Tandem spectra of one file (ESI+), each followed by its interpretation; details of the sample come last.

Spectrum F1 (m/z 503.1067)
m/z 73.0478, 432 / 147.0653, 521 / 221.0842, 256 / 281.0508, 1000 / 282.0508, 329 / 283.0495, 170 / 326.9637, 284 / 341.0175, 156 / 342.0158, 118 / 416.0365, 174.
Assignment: Reads as siloxane background ion. RT = 629 s

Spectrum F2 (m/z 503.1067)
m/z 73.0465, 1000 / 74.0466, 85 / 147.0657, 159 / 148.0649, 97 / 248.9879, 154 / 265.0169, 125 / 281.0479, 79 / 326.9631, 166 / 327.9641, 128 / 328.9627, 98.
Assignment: Reads as siloxane background ion. RT = 630 s

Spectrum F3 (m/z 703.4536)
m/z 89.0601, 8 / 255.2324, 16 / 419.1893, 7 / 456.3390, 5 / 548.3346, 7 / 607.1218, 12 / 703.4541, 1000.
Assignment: C42H64NaO7+; most likely C42H64O7 as [M+Na]+. No structure assigned. This scan alone may not settle the call. RT = 630 s.
Assigned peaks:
  255.2324 C16H31O2+
  456.3390 C33H44O+•
  703.4541 precursor
Chance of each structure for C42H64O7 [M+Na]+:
  CCCCCCCCCCCCCCCCCC(=O)OCC(O)C1OC(c2ccc(C)c(C)c2)OC2COC(c3ccc(C)c(C)c3)OC21: 0.35
  other: 0.65

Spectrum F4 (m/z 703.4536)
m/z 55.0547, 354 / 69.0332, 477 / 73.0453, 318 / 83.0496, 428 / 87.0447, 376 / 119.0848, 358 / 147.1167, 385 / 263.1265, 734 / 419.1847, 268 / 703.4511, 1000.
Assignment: C42H64NaO7+; most likely C42H64O7 as [M+Na]+. No structure assigned. This scan alone may not settle the call. RT = 630 s.
Assigned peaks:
  55.0547 C4H7+
  69.0332 C4H5O+
  83.0496 C5H7O+
  87.0447 C4H7O2+
  119.0848 C9H11+
  147.1167 C11H15+
  419.1847 C24H28NaO5+
  703.4511 precursor
Chance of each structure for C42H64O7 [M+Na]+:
  CCCCCCCCCCCCCCCCCC(=O)OCC(O)C1OC(c2ccc(C)c(C)c2)OC2COC(c3ccc(C)c(C)c3)OC21: 0.35
  other: 0.65

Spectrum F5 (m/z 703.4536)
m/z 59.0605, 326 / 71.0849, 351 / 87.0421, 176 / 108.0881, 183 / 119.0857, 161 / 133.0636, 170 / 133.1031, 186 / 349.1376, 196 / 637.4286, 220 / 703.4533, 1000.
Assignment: Ion formula probably C42H64NaO7+. This scan alone may not settle the call. RT = 632 s

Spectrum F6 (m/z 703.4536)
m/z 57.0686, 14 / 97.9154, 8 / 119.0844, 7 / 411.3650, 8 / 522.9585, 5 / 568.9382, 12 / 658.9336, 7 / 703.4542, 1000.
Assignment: Ion formula probably C42H64NaO7+. This scan alone may not settle the call. RT = 633 s

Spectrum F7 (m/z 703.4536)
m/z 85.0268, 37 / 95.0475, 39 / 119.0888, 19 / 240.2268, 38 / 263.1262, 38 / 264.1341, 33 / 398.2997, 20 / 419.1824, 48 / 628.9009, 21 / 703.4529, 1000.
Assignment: C42H64NaO7+; most likely C42H64O7 as [M+Na]+. No structure assigned. This scan alone may not settle the call. RT = 633 s.
Assigned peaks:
  85.0268 C2H6NaO2+
  95.0475 C4H8NaO+
  419.1824 C24H28NaO5+
  703.4529 precursor
Chance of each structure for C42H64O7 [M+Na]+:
  CCCCCCCCCCCCCCCCCC(=O)OCC(O)C1OC(c2ccc(C)c(C)c2)OC2COC(c3ccc(C)c(C)c3)OC21: 0.35
  other: 0.65

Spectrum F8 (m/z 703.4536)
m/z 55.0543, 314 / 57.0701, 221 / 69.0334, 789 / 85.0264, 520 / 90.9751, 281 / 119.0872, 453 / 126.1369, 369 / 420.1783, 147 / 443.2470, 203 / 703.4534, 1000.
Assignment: C42H64NaO7+; most likely C42H64O7 as [M+Na]+. No structure assigned. This scan alone may not settle the call. RT = 633 s.
Assigned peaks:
  55.0543 C4H7+
  57.0701 C4H9+
  69.0334 C4H5O+
  85.0264 C2H6NaO2+
  703.4534 precursor
Chance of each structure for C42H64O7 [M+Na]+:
  CCCCCCCCCCCCCCCCCC(=O)OCC(O)C1OC(c2ccc(C)c(C)c2)OC2COC(c3ccc(C)c(C)c3)OC21: 0.35
  other: 0.65

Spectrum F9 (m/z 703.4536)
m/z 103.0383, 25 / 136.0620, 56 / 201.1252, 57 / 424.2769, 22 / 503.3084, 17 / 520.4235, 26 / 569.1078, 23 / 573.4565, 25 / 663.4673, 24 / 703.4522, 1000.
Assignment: Ion formula probably C42H64NaO7+. This scan alone may not settle the call. RT = 634 s

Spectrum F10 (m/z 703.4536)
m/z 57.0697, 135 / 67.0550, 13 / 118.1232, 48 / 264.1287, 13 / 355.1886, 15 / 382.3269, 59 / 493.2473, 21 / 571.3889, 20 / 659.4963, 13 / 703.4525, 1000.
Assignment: C42H64NaO7+; most likely C42H64O7 as [M+Na]+. No structure assigned. This scan alone may not settle the call. RT = 634 s.
Assigned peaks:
  57.0697 C4H9+
  67.0550 C5H7+
  703.4525 precursor
Chance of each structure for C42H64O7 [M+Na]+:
  CCCCCCCCCCCCCCCCCC(=O)OCC(O)C1OC(c2ccc(C)c(C)c2)OC2COC(c3ccc(C)c(C)c3)OC21: 0.35
  other: 0.65

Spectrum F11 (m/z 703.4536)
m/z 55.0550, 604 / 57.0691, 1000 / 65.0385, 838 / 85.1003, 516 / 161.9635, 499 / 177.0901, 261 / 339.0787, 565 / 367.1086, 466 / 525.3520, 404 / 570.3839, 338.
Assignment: C42H64NaO7+; most likely C42H64O7 as [M+Na]+. No structure assigned. This scan alone may not settle the call. RT = 634 s.
Assigned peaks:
  55.0550 C4H7+
  57.0691 C4H9+
  65.0385 C5H5+
  85.1003 C6H13+
  177.0901 C11H13O2+
  525.3520 C31H50NaO5+
Chance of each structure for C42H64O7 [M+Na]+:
  CCCCCCCCCCCCCCCCCC(=O)OCC(O)C1OC(c2ccc(C)c(C)c2)OC2COC(c3ccc(C)c(C)c3)OC21: 0.35
  other: 0.65

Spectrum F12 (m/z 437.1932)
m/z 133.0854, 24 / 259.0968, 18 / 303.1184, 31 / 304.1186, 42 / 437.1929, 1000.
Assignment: Ion formula probably C24H30NaO6+. This scan alone may not settle the call. RT = 642 s.
Assigned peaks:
  259.0968 C15H15O4+
  303.1184 C15H20NaO5+
  437.1929 precursor
Chance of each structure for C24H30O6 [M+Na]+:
  Eplerenone, COC(=O)C1CC2=CC(=O)CCC2(C)C23OC2CC2(C)C(CCC24CCC(=O)O4)C13: 0.15
  other: 0.85

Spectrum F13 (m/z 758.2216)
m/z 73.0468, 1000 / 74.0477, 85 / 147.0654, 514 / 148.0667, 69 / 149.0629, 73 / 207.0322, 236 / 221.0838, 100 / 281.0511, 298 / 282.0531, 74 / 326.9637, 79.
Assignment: Reads as siloxane background ion. RT = 644 s

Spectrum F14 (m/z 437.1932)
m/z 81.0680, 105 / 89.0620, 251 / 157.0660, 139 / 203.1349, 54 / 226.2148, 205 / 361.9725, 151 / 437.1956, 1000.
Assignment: Ion formula probably C24H30NaO6+. RT = 645 s

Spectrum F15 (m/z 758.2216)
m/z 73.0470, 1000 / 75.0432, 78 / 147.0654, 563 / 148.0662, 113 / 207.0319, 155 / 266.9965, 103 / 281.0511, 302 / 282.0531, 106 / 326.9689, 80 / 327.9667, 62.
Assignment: Reads as siloxane background ion. RT = 648 s

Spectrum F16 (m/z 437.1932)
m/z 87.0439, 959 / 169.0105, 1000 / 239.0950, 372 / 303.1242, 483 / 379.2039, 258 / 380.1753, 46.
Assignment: Ion formula probably C24H30NaO6+. This scan alone may not settle the call. RT = 649 s.
Assigned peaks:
  87.0439 C4H7O2+
  169.0105 C5H6NaO5+
  303.1242 C17H19O5+

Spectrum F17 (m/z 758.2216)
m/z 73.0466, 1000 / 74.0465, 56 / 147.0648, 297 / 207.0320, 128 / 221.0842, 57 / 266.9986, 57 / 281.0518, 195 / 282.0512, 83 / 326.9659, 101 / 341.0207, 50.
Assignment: Reads as siloxane background ion. RT = 649 s

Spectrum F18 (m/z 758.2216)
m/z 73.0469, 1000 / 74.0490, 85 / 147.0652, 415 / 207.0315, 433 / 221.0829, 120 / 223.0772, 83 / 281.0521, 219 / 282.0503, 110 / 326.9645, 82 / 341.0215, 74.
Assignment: Reads as siloxane background ion. RT = 652 s

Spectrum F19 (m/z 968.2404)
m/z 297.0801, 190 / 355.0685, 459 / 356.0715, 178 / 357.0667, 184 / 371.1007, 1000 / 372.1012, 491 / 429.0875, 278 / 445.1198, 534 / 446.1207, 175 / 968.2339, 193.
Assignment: Reads as siloxane background ion. This scan alone may not settle the call. RT = 655 s

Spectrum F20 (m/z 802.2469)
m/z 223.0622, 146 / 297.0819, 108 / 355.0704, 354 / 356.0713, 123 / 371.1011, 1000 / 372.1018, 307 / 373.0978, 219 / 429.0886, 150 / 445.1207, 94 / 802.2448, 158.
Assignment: Reads as siloxane background ion. This scan alone may not settle the call. RT = 657 s

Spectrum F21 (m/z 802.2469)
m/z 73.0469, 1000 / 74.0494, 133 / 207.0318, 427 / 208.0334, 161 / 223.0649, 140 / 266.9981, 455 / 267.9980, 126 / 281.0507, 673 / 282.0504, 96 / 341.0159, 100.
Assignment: Reads as siloxane background ion. RT = 657 s

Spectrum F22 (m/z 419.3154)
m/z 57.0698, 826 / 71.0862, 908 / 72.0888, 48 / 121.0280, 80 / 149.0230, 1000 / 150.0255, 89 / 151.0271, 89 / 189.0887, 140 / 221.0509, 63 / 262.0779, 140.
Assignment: By mass alone: 71.0862 C5H11+, 57.0698 C4H9+. RT = 657 s

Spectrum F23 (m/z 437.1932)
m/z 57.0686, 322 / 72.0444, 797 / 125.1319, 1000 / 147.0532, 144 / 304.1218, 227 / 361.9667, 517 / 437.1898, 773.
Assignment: By mass alone: 125.1319 C9H17+, 72.0444 C3H6NO+. RT = 659 s

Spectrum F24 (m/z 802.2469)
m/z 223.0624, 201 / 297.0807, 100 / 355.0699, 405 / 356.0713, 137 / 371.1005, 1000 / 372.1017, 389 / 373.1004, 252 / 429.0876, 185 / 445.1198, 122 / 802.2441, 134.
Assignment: Reads as siloxane background ion. This scan alone may not settle the call. RT = 660 s

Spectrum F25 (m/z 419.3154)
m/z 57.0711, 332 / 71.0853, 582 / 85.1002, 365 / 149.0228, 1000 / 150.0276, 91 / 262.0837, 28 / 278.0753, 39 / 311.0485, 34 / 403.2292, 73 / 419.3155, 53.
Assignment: Candidate ion formulas, none certain: C26H43O4+ 0.76. If right, neutral C26H42O4, [M+H]+. If C26H43O4+: assigned ions: 149.0228 C8H5O3+, 85.1002 C6H13+, 71.0853 C5H11+. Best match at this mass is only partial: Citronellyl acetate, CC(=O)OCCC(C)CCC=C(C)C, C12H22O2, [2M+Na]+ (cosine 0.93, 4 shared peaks). RT = 661 s

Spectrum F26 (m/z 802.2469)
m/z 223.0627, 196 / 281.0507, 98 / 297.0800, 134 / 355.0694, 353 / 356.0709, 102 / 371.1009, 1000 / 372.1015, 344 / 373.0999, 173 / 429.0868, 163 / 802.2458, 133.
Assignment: Reads as siloxane background ion. This scan alone may not settle the call. RT = 661 s

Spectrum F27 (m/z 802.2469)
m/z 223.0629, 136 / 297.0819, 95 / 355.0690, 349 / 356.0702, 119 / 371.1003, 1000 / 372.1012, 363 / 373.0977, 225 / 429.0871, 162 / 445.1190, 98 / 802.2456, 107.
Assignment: Reads as siloxane background ion. This scan alone may not settle the call. RT = 662 s

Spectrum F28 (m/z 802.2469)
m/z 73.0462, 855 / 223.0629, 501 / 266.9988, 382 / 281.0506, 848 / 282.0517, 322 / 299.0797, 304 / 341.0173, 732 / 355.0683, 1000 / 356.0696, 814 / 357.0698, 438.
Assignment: No confident match or formula. RT = 668 s

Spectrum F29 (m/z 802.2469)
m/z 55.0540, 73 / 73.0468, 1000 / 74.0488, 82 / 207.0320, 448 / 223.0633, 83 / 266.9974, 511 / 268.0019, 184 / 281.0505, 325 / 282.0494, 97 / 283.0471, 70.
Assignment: Reads as siloxane background ion. RT = 668 s

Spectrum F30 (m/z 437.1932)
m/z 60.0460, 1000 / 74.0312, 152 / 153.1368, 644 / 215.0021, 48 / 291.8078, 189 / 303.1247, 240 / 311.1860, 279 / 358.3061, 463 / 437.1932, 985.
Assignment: Ion formula probably C24H30NaO6+. This scan alone may not settle the call. Some main peaks are unassigned, so the spectrum may be mixed. RT = 668 s

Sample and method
Organism or sample type: Tunicata
Instrument: 6545 Q-TOF LC/MS
Preparation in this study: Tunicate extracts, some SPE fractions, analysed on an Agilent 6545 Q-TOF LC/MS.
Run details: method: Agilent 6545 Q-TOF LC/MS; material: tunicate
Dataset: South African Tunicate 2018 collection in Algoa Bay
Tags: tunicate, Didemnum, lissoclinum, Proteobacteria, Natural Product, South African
